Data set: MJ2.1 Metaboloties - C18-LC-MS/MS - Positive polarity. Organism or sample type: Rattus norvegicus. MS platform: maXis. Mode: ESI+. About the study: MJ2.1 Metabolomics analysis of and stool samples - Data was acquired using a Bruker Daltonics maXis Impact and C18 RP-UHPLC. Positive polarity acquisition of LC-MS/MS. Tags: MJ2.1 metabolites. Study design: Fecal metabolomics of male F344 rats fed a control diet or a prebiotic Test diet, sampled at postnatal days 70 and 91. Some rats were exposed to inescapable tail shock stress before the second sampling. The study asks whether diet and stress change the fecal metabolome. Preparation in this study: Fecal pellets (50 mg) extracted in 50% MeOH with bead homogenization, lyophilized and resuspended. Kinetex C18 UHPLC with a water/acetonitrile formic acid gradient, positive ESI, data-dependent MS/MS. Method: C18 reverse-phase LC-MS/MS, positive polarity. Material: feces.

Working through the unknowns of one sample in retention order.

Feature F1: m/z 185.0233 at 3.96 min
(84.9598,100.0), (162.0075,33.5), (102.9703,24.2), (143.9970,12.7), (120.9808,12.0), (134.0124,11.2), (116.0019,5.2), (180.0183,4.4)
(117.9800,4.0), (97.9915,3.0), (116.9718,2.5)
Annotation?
Probably not a sample metabolite as such: calcium adduct ion, CaC5H9N2O3+. Confidence 0.93.

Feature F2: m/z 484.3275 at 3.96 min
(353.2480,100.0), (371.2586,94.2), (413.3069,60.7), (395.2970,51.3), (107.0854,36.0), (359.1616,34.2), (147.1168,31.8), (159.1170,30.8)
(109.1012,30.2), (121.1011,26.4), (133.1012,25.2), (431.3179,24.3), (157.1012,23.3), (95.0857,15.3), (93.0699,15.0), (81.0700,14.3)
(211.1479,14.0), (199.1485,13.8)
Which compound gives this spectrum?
Ion formula probably C26H46NO7+. This ion alone may not settle the call. Confidence 0.86.
Assigned peaks: m/z 81.0700 C6H9+ | m/z 93.0699 C7H9+ | m/z 95.0857 C7H11+ | m/z 107.0854 C8H11+ | m/z 109.1012 C8H13+ | m/z 121.1011 C9H13+ | m/z 133.1012 C10H13+ | m/z 147.1168 C11H15+ | m/z 157.1012 C12H13+ | m/z 159.1170 C12H15+ | m/z 199.1485 C15H19+ | m/z 211.1479 C16H19+ | m/z 353.2480 C24H33O2+ | m/z 371.2586 C24H35O3+

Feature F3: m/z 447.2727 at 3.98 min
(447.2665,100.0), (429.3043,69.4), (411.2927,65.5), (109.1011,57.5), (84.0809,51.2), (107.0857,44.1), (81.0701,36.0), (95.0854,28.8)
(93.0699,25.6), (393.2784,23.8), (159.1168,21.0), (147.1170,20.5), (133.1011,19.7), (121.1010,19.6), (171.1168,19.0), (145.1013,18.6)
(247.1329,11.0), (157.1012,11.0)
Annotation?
Small ions: 171.1168 C13H15+, 159.1168 C12H15+, 157.1012 C12H13+, 147.1170 C11H15+, 145.1013 C11H13+, 133.1011 C10H13+, 121.1010 C9H13+, 109.1011 C8H13+, 107.0857 C8H11+, 95.0854 C7H11+, 93.0699 C7H9+, 84.0809 C5H10N+, 81.0701 C6H9+.

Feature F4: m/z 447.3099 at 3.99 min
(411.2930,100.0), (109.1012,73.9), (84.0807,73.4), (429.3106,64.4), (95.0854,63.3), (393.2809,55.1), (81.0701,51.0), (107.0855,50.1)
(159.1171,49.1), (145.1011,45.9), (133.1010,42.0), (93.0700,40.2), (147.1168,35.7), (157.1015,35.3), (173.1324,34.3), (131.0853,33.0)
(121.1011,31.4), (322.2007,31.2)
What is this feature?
Small ions: 173.1324 C13H17+, 159.1171 C12H15+, 157.1015 C12H13+, 147.1168 C11H15+, 145.1011 C11H13+, 133.1010 C10H13+, 131.0853 C10H11+, 121.1011 C9H13+, 109.1012 C8H13+, 107.0855 C8H11+, 95.0854 C7H11+, 93.0700 C7H9+, 84.0807 C5H10N+, 81.0701 C6H9+.

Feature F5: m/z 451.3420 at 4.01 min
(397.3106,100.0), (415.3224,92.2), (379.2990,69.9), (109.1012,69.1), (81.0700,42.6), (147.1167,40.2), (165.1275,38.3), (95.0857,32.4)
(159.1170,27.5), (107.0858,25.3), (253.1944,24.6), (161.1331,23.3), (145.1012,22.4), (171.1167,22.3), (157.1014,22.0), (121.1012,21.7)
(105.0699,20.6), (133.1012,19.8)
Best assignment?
C27H47O5+; most likely C27H46O5 as [M+H]+. No structure assigned. Confidence 0.71.
Assigned peaks: m/z 81.0700 C6H9+ | m/z 95.0857 C7H11+ | m/z 105.0699 C8H9+ | m/z 107.0858 C8H11+ | m/z 109.1012 C8H13+ | m/z 121.1012 C9H13+ | m/z 133.1012 C10H13+ | m/z 145.1012 C11H13+ | m/z 147.1167 C11H15+ | m/z 157.1014 C12H13+ | m/z 159.1170 C12H15+ | m/z 161.1331 C12H17+ | m/z 165.1275 C11H17O+ | m/z 171.1167 C13H15+ | m/z 379.2990 C27H39O+ (loss of H8O4) | m/z 397.3106 C27H41O2+ (loss of 3 H2O) | m/z 415.3224 C27H43O3+ (loss of 2 H2O)

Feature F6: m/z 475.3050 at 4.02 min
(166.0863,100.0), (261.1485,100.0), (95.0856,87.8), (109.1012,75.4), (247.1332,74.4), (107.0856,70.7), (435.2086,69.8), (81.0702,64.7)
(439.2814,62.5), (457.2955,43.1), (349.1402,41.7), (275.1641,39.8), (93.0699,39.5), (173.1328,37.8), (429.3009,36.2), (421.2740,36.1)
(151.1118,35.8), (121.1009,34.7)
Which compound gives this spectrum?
Composition C28H43O6+; not identified further. Confidence 0.93.
Assigned peaks: m/z 81.0702 C6H9+ | m/z 93.0699 C7H9+ | m/z 95.0856 C7H11+ | m/z 107.0856 C8H11+ | m/z 109.1012 C8H13+ | m/z 121.1009 C9H13+ | m/z 151.1118 C10H15O+ | m/z 173.1328 C13H17+ | m/z 247.1332 C15H19O3+ | m/z 261.1485 C16H21O3+ | m/z 275.1641 C17H23O3+ | m/z 421.2740 C28H37O3+ (loss of 3 H2O) | m/z 429.3009 C27H41O4+ (loss of CH2O2) | m/z 457.2955 C28H41O5+ (loss of H2O)

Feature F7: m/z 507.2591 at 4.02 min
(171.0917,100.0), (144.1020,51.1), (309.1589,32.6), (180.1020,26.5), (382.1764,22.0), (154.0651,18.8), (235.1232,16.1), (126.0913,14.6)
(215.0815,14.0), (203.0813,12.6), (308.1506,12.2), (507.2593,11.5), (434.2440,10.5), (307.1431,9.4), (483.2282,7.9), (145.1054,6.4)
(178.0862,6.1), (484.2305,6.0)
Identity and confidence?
Ion formula probably C28H35N4O5+. Confidence 0.54.
Assigned peaks: m/z 126.0913 C7H12NO+ | m/z 144.1020 C7H14NO2+ | m/z 154.0651 C11H8N+ | m/z 171.0917 C11H11N2+ | m/z 178.0862 C10H12NO2+ | m/z 180.1020 C10H14NO2+ | m/z 203.0813 C11H11N2O2+ | m/z 215.0815 C12H11N2O2+ | m/z 235.1232 C16H15N2+ | m/z 307.1431 C19H19N2O2+ | m/z 308.1506 C16H22NO5+ | m/z 309.1589 C19H21N2O2+ | m/z 382.1764 C21H24N3O4+ | m/z 434.2440 C26H32N3O3+ (loss of C2H3NO2) | m/z 507.2593 precursor

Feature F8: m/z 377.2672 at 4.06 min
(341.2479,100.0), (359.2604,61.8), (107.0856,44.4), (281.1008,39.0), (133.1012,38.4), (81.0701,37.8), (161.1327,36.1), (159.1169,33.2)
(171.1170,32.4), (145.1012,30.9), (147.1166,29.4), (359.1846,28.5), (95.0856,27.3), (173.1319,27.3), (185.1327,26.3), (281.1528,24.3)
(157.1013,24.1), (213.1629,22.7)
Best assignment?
Ion formula probably C23H37O4+. This ion alone may not settle the call. Confidence 0.83.
Assigned peaks: m/z 81.0701 C6H9+ | m/z 95.0856 C7H11+ | m/z 107.0856 C8H11+ | m/z 133.1012 C10H13+ | m/z 145.1012 C11H13+ | m/z 147.1166 C11H15+ | m/z 157.1013 C12H13+ | m/z 159.1169 C12H15+ | m/z 161.1327 C12H17+ | m/z 171.1170 C13H15+ | m/z 173.1319 C13H17+ | m/z 185.1327 C14H17+ | m/z 213.1629 C16H21+ | m/z 341.2479 C23H33O2+ (loss of 2 H2O)

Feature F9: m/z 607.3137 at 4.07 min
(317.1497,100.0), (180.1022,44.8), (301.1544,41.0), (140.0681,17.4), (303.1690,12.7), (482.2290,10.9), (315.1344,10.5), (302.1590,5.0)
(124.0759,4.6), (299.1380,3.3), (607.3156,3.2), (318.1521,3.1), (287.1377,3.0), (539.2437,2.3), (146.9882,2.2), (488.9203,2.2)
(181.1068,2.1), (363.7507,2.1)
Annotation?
Ion formula probably C33H43N4O7+. A better scan would help confirm this. Confidence 0.72.
Assigned peaks: m/z 124.0759 C7H10NO+ | m/z 180.1022 C10H14NO2+ | m/z 301.1544 C17H21N2O3+ | m/z 303.1690 C17H23N2O3+ | m/z 315.1344 C17H19N2O4+ | m/z 317.1497 C17H21N2O4+ | m/z 482.2290 C26H32N3O6+ | m/z 607.3156 precursor

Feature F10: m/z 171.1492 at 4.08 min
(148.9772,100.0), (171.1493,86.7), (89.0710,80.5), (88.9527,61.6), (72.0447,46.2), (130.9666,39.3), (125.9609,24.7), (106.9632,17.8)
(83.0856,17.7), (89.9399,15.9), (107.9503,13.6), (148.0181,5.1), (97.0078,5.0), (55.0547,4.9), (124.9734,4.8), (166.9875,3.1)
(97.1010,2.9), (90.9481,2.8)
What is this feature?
C9H19N2O+; most likely C9H18N2O as [M+H]+. No structure assigned. Much of the strong signal is not assigned to this ion.

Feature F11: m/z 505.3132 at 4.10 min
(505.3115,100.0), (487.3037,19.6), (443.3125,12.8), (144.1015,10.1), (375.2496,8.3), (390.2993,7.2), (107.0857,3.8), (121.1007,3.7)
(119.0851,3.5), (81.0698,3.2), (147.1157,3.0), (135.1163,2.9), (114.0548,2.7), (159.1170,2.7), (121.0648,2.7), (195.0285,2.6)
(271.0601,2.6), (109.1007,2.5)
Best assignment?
Ion formula probably C27H46NaO7+. Confidence 0.64.
Assigned peaks: m/z 81.0698 C6H9+ | m/z 107.0857 C8H11+ | m/z 109.1007 C8H13+ | m/z 119.0851 C9H11+ | m/z 121.0648 C8H9O+ | m/z 121.1007 C9H13+ | m/z 135.1163 C10H15+ | m/z 159.1170 C12H15+ | m/z 195.0285 C9H7O5+ | m/z 375.2496 C21H36NaO4+ | m/z 443.3125 C26H44NaO4+ (loss of CH2O3) | m/z 487.3037 C27H44NaO6+ (loss of H2O) | m/z 505.3115 precursor

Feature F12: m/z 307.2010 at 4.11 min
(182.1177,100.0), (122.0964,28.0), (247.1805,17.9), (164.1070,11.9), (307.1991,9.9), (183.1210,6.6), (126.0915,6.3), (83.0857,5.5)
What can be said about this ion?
Ion formula probably C17H27N2O3+. Confidence 0.51.
Assigned peaks: m/z 83.0857 C6H11+ | m/z 122.0964 C8H12N+ | m/z 126.0915 C7H12NO+ | m/z 164.1070 C10H14NO+ | m/z 182.1177 C10H16NO2+ | m/z 247.1805 C15H23N2O+ (loss of C2H4O2) | m/z 307.1991 precursor

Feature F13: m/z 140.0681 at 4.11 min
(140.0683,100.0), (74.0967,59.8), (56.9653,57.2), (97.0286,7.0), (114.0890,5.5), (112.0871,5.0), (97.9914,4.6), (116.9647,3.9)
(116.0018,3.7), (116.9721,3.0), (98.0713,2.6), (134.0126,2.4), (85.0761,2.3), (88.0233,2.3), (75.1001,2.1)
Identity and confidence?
No confident match or formula.

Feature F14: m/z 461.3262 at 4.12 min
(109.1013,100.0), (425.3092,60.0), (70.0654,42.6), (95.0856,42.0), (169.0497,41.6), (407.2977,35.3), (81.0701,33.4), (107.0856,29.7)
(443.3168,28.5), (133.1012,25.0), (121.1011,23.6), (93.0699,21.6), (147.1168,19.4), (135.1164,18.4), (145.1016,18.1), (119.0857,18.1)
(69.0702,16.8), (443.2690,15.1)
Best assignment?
Mass differences fit H2O to 443.3168. Small ions: 147.1168 C11H15+, 145.1016 C11H13+, 135.1164 C10H15+, 133.1012 C10H13+, 121.1011 C9H13+, 119.0857 C9H11+, 109.1013 C8H13+, 107.0856 C8H11+, 95.0856 C7H11+, 93.0699 C7H9+, 81.0701 C6H9+, 70.0654 C4H8N+, 69.0702 C5H9+.

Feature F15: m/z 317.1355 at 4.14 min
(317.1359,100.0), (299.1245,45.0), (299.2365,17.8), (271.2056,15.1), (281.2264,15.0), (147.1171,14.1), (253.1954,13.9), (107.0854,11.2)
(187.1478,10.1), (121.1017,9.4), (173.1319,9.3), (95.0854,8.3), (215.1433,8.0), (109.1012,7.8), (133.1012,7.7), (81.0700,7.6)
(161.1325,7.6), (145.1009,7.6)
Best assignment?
C16H22NaO5+; most likely C16H22O5 as [M+Na]+. No structure assigned. Confidence 0.86.
Assigned peaks: m/z 81.0700 C6H9+ | m/z 95.0854 C7H11+ | m/z 107.0854 C8H11+ | m/z 109.1012 C8H13+ | m/z 121.1017 C9H13+ | m/z 133.1012 C10H13+ | m/z 145.1009 C11H13+ | m/z 147.1171 C11H15+ | m/z 161.1325 C12H17+ | m/z 173.1319 C13H17+ | m/z 187.1478 C14H19+ | m/z 215.1433 C15H19O+ | m/z 299.1245 C16H20NaO4+ (loss of H2O) | m/z 317.1359 precursor
